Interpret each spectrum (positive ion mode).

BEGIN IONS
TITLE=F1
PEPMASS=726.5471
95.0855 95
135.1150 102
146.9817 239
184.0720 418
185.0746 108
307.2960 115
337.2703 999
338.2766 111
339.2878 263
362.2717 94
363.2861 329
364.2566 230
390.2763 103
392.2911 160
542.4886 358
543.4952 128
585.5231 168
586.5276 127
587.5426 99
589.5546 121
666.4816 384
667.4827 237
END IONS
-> Best ion formula, uncertain: C41H77NO7P+. This scan alone may not settle the call. Observed at 566 s.

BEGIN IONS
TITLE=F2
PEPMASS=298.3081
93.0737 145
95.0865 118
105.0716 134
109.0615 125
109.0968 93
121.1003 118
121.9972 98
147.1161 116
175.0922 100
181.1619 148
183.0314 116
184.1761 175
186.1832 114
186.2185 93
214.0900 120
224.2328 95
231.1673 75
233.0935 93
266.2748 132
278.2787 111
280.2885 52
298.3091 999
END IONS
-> Best ion formula, uncertain: C19H40NO+. This scan alone may not settle the call. Observed at 558 s.

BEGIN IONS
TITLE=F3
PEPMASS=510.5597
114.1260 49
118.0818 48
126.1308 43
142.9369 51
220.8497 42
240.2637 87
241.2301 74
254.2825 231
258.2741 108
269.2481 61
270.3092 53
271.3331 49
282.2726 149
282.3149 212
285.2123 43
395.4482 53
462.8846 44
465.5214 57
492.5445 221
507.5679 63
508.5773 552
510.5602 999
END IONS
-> Best ion formula, uncertain: C34H72NO+. Observed at 561 s.

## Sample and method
Species named by the depositors: Pseudomonas aeruginosa group
Instrument: maXis
Health: cystic fibrosis
Material: sputum (uncultured)
Data set: WinCF pH Experiments
